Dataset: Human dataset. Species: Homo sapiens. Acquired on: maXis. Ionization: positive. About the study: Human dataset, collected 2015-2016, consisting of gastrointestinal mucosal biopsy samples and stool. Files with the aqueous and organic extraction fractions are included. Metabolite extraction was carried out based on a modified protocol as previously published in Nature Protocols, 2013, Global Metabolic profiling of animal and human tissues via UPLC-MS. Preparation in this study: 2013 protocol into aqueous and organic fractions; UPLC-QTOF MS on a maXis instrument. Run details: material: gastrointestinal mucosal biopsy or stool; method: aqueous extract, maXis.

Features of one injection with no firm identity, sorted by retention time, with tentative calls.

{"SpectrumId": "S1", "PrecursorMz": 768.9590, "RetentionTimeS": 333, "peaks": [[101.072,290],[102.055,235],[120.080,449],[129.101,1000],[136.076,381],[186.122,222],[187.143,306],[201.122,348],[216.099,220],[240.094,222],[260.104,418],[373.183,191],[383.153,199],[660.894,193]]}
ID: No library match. No formula scored well. Low-mass fragments fit 102.055 C4H8NO2+, 101.072 C4H9N2O+.

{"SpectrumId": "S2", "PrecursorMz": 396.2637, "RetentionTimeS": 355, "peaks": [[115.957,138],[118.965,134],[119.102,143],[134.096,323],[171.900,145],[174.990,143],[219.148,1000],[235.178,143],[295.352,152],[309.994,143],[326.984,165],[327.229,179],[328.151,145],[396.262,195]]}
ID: Tentative composition C24H34N3O2+. Much of the strong signal is not assigned to this ion.

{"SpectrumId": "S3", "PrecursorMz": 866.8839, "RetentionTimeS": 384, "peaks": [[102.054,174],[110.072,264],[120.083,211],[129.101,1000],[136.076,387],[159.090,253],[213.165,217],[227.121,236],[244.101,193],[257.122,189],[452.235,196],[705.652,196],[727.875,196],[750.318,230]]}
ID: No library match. No formula scored well. Low-mass fragments fit 136.076 C8H10NO+, 102.054 C4H8NO2+. Possible markers: 136.076 (tyrosine immonium).

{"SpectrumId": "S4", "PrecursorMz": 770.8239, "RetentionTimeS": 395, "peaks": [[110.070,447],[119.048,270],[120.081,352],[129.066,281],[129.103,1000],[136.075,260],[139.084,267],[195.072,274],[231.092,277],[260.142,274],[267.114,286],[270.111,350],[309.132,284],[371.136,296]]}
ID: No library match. No formula scored well. Low-mass fragments fit 129.103 C6H13N2O+, 120.081 C8H10N+. Possible markers: 120.081 (phenylalanine immonium).

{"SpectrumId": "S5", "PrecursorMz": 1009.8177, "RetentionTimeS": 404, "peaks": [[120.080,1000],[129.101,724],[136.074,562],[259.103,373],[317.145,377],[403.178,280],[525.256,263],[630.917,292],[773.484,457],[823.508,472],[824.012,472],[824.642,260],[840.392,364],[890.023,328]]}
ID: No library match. No formula scored well. Low-mass fragments fit 120.080 C8H10N+. Possible markers: 120.080 (phenylalanine immonium).

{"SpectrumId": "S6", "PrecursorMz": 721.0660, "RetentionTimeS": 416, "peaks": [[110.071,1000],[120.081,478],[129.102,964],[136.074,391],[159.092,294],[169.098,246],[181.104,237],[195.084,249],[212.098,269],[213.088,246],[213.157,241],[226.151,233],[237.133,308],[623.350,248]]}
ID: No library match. No formula scored well. Low-mass fragments fit 120.081 C8H10N+. Possible markers: 120.081 (phenylalanine immonium).

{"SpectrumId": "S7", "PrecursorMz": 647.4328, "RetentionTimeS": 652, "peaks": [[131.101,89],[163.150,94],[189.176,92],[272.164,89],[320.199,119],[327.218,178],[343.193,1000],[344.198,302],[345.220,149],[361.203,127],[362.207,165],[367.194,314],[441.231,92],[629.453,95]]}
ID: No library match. No formula scored well.
